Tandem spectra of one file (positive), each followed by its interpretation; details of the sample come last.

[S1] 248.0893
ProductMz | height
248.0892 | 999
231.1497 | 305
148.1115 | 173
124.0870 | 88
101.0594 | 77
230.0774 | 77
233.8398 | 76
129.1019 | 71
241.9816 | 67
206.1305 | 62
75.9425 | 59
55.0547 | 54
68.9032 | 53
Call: Tentative composition C11H15NNaO4+. This scan alone may not settle the call. It comes off at 2.5 min.

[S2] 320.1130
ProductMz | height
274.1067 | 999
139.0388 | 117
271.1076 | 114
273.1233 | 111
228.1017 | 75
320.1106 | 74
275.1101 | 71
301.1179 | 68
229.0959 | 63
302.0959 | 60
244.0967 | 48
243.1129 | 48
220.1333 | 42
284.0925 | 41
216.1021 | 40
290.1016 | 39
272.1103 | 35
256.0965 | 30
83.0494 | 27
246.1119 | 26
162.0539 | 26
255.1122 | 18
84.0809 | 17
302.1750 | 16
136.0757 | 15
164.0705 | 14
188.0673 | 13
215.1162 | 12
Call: Ion C16H18NO6+, likely [M+H]+ of C16H17NO6; structure open. Confidence 0.81. It comes off at 2.5 min.
Annotated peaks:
139.0388 = C7H7O3+
220.1333 = C13H18NO2+ (loss of C3O4)
228.1017 = C14H14NO2+ (loss of C2H4O4)
244.0967 = C14H14NO3+ (loss of C2H4O3)
274.1067 = C15H16NO4+ (loss of CH2O2)
284.0925 = C16H14NO4+ (loss of 2 H2O)
320.1106 = C16H18NO6+ precursor

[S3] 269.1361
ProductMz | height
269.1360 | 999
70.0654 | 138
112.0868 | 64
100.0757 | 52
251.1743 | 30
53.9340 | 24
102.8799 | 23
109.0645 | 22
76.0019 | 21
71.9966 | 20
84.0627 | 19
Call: By mass alone: 112.0868 C5H10N3+, 109.0645 C7H9O+, 100.0757 C5H10NO+, 70.0654 C4H8N+. Possible markers: 70.0654 (proline immonium). It comes off at 2.5 min.

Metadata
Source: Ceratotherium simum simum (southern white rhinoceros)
MS platform: Q Exactive
Method: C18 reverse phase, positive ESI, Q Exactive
Health: healthy
Extract: methanol-water (1:1)
Material: feces
Sex: female
Dataset: SD Zoo - Rhino fecal samples 2019
Tags: Rhino, fecal
